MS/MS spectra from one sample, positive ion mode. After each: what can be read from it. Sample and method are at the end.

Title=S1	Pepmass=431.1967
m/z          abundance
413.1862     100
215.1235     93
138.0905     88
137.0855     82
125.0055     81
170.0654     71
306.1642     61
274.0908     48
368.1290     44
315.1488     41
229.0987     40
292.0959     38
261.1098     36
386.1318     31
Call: Precursor loses H2O to 413.1862. Observed at 2.4 min.

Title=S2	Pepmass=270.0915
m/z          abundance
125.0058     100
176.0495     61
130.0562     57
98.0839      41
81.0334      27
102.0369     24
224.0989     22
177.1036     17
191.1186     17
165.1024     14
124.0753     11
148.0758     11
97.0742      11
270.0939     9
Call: Likely formula C11H15N3O3S ([M+H]+, ion C11H16N3O3S+). Confidence 0.76. Observed at 2.5 min.
Assigned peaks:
- 81.0334 C5H5O+
- 102.0369 C4H8NS+
- 124.0753 C7H10NO+
- 125.0058 C6H5OS+
- 148.0758 C9H10NO+
- 165.1024 C9H13N2O+
- 176.0495 C5H10N3O2S+
- 177.1036 C10H13N2O+
- 191.1186 C11H15N2O+
- 270.0939 C11H16N3O3S+ (precursor)

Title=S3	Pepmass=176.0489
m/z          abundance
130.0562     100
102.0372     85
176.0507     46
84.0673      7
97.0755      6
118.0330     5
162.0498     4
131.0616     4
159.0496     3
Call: Likely formula C5H9N3O2S ([M+H]+, ion C5H10N3O2S+). Observed at 2.6 min.

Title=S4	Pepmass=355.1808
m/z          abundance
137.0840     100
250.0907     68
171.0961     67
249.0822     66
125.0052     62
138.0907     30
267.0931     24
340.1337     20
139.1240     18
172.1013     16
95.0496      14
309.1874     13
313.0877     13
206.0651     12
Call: Tentative composition C16H27N4O3S+. Confidence 0.58. Observed at 2.7 min.
Assigned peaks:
- 95.0496 C6H7O+
- 125.0052 C6H5OS+
- 137.0840 C8H11NO+•
- 139.1240 C8H15N2+
- 171.0961 C8H15N2S+
- 249.0822 C13H15NO2S+•
- 250.0907 C13H16NO2S+
- 267.0931 C13H17NO3S+•

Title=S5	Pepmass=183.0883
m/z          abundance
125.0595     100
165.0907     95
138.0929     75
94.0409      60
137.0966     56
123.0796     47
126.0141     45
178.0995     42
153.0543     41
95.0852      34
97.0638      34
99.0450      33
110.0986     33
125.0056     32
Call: By mass alone: 137.0966 C9H13O+. Observed at 2.7 min.

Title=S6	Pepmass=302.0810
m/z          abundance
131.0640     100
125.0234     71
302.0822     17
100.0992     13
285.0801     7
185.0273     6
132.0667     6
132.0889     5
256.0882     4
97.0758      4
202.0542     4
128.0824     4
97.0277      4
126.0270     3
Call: [M+H]+ of C11H15N3O5S, probably CNC(=C[N+](=O)[O-])NCCSCc1ccc(C(=O)O)o1. Class: Furans. Confidence 0.76. Observed at 2.7 min.
Chance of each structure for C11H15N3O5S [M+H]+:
- CNC(=C[N+](=O)[O-])NCCSCc1ccc(C(=O)O)o1 (76%)
- other (24%)
Assigned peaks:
- 97.0758 C5H9N2+
- 125.0234 C6H5O3+
- 131.0640 C5H11N2S+
- 185.0273 C8H9O3S+
- 302.0822 C11H16N3O5S+ (precursor)

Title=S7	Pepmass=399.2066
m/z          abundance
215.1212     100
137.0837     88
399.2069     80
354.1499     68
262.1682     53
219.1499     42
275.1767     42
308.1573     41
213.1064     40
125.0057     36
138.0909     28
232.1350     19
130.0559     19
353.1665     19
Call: Candidate ion formulas, none certain: C18H31N4O4S+, score 0.12. Observed at 2.8 min.

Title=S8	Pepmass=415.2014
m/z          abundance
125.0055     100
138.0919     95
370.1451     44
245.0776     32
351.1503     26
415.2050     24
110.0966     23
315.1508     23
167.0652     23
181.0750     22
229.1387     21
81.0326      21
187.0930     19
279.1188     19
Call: By mass alone: 138.0919 C8H12NO+, 110.0966 C7H12N+. Observed at 2.8 min.

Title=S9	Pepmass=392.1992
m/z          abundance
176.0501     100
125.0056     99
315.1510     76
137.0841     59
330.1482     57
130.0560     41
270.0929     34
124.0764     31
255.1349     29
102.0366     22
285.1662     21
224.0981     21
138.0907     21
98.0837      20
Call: By mass alone: 124.0764 C7H10NO+. Observed at 2.8 min.

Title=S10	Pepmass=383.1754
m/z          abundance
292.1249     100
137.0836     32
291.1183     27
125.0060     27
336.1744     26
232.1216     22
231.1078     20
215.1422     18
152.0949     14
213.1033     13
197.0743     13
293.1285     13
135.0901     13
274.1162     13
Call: No confident match or formula. Observed at 2.8 min.

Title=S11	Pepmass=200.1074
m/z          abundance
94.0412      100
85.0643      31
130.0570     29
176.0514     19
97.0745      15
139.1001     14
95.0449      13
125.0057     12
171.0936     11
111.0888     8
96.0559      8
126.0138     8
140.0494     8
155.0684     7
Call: Candidate ion formulas, none certain: C13H14NO+, score 0.81. If right, neutral C13H13NO, [M+H]+. If C13H14NO+: main product ions: 140.0494 C10H6N+, 85.0643 C5H9O+. Observed at 2.8 min.

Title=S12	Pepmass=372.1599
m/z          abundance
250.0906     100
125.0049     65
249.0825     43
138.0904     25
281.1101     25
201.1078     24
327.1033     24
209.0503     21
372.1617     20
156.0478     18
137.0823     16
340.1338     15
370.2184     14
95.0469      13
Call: Precursor loses CH4O to 340.1338. Observed at 2.8 min.

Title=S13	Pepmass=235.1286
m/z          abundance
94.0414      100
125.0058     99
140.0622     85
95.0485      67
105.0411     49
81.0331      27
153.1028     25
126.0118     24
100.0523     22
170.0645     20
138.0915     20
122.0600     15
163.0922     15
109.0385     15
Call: No annotation. Observed at 2.9 min.

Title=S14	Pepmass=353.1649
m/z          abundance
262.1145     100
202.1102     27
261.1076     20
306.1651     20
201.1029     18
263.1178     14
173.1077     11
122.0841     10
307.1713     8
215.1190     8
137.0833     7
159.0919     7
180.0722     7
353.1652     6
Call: By mass alone: 173.1077 C11H13N2+, 159.0919 C10H11N2+. Candidate ion formulas, none certain: C16H25N4O3S+, score 0.16. Observed at 2.9 min.

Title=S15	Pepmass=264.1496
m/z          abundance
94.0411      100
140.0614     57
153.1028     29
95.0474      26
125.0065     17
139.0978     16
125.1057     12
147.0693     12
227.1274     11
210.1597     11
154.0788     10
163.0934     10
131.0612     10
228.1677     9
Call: By mass alone: 131.0612 C8H7N2+. Observed at 2.9 min.

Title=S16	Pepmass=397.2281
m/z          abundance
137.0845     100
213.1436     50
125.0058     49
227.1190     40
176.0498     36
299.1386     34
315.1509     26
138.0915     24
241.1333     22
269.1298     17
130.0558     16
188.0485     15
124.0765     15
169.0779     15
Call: By mass alone: 138.0915 C8H12NO+, 124.0765 C7H10NO+. Observed at 3.0 min.

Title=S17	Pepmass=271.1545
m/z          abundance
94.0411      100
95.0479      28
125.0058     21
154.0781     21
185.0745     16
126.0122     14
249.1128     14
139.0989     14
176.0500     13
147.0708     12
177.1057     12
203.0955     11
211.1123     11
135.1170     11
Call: By mass alone: 135.1170 C10H15+. Candidate ion formulas, none certain: C14H23O5+, score 0.11. Observed at 3.0 min.

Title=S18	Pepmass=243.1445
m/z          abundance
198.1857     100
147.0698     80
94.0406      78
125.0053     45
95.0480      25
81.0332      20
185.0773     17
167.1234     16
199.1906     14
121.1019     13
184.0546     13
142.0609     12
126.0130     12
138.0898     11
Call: By mass alone: 142.0609 C5H8N3O2+. Observed at 3.0 min.

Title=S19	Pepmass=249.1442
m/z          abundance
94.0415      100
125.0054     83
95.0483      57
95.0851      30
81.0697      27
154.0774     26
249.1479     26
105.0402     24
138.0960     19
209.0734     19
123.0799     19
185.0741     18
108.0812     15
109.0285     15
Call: By mass alone: 108.0812 C7H10N+, 95.0851 C7H11+, 81.0697 C6H9+. Observed at 3.0 min.

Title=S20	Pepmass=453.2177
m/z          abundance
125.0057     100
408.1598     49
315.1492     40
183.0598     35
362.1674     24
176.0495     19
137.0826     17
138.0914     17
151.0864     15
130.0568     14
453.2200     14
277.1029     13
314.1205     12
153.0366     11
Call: Precursor loses C2H7N to 408.1598. By mass alone: 137.0826 C6H9N4+. Candidate ion formulas, none certain: C21H33N4O5S+, score 0.15. Observed at 3.0 min.

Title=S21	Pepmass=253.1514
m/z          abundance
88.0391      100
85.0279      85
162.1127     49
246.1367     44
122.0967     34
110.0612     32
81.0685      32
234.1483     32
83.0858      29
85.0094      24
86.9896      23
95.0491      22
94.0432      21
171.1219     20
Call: By mass alone: 162.1127 C7H16NO3+, 88.0391 C3H6NO2+, 85.0279 C4H5O2+, 83.0858 C6H11+. Observed at 3.1 min.

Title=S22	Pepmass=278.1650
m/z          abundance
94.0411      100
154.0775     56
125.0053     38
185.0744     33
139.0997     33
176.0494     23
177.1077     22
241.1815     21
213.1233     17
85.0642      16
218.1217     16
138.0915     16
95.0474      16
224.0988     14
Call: Unknown. Observed at 3.1 min.

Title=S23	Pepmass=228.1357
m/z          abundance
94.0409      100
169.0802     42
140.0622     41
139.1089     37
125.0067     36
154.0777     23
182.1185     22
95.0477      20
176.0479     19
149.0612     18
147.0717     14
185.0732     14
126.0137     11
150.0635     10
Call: Unassigned. Observed at 3.1 min.

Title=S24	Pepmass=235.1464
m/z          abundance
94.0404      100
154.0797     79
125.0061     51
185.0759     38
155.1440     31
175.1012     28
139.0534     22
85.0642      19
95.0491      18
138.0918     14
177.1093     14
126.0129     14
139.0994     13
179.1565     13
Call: By mass alone: 155.1440 C10H19O+, 138.0918 C8H12NO+. Observed at 3.2 min.

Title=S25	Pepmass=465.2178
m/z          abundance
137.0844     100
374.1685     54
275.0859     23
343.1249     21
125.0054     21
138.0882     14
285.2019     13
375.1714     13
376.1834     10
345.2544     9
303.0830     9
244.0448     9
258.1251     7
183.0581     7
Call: Tentative composition C22H33N4O5S+. Confidence 0.52. Observed at 3.4 min.
Assigned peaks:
- 125.0054 C6H5OS+
- 137.0844 C8H11NO+•
- 258.1251 C14H16N3O2+
- 275.0859 C14H15N2O2S+
- 343.1249 C19H21NO3S+•
- 345.2544 C21H33N2O2+
- 376.1834 C20H28N2O3S+•

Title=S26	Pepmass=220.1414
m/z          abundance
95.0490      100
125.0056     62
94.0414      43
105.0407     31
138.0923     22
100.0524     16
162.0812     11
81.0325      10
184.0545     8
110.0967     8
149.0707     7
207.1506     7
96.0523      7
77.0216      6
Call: By mass alone: 138.0923 C8H12NO+, 110.0967 C7H12N+. Observed at 3.4 min.

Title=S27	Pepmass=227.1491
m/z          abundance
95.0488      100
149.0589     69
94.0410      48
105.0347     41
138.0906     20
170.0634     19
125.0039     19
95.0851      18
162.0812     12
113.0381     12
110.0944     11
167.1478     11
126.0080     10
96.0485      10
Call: Not annotated. Observed at 3.6 min.

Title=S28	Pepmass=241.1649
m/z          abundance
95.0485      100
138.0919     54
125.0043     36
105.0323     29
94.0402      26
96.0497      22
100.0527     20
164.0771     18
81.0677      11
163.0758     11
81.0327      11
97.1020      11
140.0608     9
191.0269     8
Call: By mass alone: 138.0919 C8H12NO+, 97.1020 C7H13+, 94.0402 C4H4N3+. Observed at 4.2 min.

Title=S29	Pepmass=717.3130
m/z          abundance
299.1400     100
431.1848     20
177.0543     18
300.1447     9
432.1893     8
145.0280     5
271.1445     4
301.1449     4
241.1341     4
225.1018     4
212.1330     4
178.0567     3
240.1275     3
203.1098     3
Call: [M+H]+ of C38H44N4O10; a weak lead is C=CC1=C(C)C(=Cc2[nH]c(Cc3[nH]c(C=C4NC(=O)C(C)=C4C=C)c(C)c3CCC(=O)O)c(CCC(=O)OC3OCC(O)C(O)C3O)c2C)NC1=O or something close to it. Confidence 0.52. Observed at 4.5 min.
Chance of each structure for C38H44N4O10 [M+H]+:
- C=CC1=C(C)C(=Cc2[nH]c(Cc3[nH]c(C=C4NC(=O)C(C)=C4C=C)c(C)c3CCC(=O)O)c(CCC(=O)OC3OCC(O)C(O)C3O)c2C)NC1=O (52%)
- other (48%)
Assigned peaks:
- 145.0280 C9H5O2+
- 177.0543 C10H9O3+
- 241.1341 C15H17N2O+
- 271.1445 C16H19N2O2+
- 299.1400 C17H19N2O3+

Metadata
Species: Homo sapiens
Mass spectrometer: maXis
Preparation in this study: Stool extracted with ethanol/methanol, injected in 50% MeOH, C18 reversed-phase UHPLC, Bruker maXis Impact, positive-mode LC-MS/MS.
Sample metadata: material: stool; extract: ethanol extraction; clinical group: rotavirus vaccine responder; recent antibiotic use: Never
Data set: CMI - UVA Fecal Metabolomics 10.11.2018
